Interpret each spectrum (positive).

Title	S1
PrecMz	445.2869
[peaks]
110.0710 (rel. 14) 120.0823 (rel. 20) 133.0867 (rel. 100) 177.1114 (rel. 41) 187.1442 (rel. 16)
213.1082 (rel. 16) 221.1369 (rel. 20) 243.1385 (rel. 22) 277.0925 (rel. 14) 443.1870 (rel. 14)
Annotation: Fragments with one fitting formula: 110.0710 C5H8N3+. It comes off at 218 s.

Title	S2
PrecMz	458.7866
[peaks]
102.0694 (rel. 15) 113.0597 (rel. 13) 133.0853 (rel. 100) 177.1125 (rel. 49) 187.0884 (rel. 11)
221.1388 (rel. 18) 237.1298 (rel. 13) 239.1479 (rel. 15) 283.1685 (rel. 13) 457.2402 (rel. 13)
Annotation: Fragments with one fitting formula: 113.0597 C6H9O2+. It comes off at 221 s.

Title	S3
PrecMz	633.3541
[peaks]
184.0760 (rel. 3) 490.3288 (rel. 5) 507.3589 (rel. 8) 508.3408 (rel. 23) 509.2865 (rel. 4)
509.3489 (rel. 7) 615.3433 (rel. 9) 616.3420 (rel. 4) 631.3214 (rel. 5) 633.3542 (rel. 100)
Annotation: Tentative composition C29H50N6NaO8+. This ion alone may not settle the call. It comes off at 229 s.

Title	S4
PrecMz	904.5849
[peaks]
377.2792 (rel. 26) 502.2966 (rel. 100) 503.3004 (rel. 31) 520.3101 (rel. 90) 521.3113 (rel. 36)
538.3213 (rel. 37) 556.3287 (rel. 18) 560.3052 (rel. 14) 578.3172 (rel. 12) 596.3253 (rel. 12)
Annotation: Tentative composition C52H83NNaO10+. This ion alone may not settle the call. It comes off at 267 s.
Peak formulas, by exact mass: m/z 578.3172 C33H47NaO7+•; m/z 502.2966 C23H45NNaO9+; m/z 377.2792 C25H38NaO+

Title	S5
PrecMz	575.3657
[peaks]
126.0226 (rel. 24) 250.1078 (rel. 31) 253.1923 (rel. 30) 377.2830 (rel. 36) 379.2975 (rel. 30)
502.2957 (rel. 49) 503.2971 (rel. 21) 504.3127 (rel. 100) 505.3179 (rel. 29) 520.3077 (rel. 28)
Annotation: Not annotated. It comes off at 298 s.

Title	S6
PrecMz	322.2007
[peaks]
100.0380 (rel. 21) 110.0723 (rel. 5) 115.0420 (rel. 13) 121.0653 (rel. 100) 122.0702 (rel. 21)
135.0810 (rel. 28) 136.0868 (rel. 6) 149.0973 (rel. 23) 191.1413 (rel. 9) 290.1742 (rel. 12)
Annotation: Tentative composition C18H28NO4+. It comes off at 307 s.
Peak formulas, by exact mass: m/z 290.1742 C17H24NO3+ (loss of CH4O); m/z 135.0810 C9H11O+; m/z 121.0653 C8H9O+; m/z 115.0420 C8H5N+•; m/z 100.0380 C4H6NO2+

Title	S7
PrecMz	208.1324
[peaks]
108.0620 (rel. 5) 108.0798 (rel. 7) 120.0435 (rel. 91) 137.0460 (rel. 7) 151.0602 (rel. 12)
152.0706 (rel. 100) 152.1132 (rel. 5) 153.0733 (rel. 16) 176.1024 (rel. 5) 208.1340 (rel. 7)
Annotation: Losses from the precursor: C4H8 to 152.0706. Candidate ion formulas, none certain: C12H18NO2+ (45% of fragment height). Top candidate: [M+H]+ of C12H17NO2. Assuming C12H18NO2+: fragments: 152.0706 C8H10NO2+, 120.0435 C7H6NO+, 108.0798 C7H10N+. It comes off at 329 s.

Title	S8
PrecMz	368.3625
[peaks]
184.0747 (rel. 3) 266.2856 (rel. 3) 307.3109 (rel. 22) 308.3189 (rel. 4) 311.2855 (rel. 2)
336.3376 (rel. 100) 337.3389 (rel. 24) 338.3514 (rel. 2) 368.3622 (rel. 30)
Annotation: Losses from the precursor: CH4O to 336.3376. Candidate ion formulas, none certain: C22H46N3O+ (47% of fragment height). It comes off at 409 s.

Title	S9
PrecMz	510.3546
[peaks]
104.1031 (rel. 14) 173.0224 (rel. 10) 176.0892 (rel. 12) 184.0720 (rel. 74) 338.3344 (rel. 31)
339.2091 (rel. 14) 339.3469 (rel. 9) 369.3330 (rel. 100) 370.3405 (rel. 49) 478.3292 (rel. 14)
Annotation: Tentative composition C25H53NO7P+. It comes off at 416 s.

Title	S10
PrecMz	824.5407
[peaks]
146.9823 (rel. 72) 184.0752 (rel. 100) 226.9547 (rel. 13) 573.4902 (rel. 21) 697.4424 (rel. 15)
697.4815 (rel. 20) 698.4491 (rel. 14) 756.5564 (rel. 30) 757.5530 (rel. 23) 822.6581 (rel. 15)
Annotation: Tentative composition C45H79NO10P+. It comes off at 604 s.

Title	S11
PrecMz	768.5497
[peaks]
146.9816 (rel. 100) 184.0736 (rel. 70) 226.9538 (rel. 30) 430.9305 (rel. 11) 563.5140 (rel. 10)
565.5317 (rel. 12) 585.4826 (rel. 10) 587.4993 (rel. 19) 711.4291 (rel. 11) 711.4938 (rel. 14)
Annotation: Tentative composition C43H79NO8P+. Much of the strong signal is not assigned to this ion. It comes off at 614 s.

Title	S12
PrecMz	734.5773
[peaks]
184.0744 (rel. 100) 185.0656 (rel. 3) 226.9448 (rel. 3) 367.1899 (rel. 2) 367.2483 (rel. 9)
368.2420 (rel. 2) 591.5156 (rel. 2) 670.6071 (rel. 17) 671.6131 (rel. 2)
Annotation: Candidate ion formulas, none certain: C39H81N3O7P+ (78% of fragment height). It comes off at 691 s.

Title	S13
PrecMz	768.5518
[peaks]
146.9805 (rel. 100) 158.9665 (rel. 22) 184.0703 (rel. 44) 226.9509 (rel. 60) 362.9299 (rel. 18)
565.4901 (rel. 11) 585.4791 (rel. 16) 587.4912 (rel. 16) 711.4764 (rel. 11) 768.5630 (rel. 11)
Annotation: Tentative composition C43H79NO8P+. It comes off at 712 s.

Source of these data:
Source given for the study: animalia
Instrument: maXis
Preparation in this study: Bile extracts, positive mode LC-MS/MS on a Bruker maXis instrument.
Material: bile
Method: positive mode LC-MS/MS, maXis
Study: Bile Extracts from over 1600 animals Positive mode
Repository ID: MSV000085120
